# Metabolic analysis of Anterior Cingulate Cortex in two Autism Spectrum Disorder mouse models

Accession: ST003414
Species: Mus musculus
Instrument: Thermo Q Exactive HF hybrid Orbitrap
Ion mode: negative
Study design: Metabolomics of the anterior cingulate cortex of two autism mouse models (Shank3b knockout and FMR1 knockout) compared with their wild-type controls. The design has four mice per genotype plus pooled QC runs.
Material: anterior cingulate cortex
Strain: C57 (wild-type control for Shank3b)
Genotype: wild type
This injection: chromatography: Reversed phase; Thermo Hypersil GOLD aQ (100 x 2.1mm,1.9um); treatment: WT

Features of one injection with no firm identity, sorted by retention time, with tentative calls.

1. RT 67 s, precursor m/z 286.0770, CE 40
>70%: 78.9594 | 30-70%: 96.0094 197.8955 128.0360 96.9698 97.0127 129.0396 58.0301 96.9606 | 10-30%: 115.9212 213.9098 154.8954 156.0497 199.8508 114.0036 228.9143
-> The ion is C11H13N2O7-. What was isolated is the M+1 isotope of that ion.

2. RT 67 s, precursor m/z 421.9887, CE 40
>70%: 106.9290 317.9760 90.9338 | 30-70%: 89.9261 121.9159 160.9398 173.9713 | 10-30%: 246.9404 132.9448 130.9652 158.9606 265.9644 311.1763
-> Likely inorganic or metal-containing ion. Estimated probability 0.80.

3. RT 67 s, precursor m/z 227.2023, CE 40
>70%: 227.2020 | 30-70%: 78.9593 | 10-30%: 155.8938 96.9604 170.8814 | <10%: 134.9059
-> Best ion formula, uncertain: C14H27O2-.

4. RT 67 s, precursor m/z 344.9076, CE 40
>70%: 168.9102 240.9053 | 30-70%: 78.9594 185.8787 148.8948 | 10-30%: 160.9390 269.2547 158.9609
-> Likely inorganic or metal-containing ion. Estimated probability 0.80.

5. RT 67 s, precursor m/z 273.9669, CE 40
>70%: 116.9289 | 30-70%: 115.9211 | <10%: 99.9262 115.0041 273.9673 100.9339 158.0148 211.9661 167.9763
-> Likely inorganic or metal-containing ion. Estimated probability 0.80.

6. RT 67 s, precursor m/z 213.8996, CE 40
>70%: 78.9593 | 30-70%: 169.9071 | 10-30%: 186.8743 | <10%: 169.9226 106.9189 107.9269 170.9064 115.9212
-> Likely inorganic or metal-containing ion. Estimated probability 0.80.

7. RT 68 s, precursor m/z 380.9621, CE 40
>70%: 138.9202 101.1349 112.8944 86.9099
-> Likely inorganic or metal-containing ion. Estimated probability 0.65.

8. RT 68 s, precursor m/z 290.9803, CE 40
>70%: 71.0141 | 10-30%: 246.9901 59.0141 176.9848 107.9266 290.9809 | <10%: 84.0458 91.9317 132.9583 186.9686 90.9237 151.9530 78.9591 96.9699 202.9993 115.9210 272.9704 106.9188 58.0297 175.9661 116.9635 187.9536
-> Neutral losses: CO2 to 246.9901.
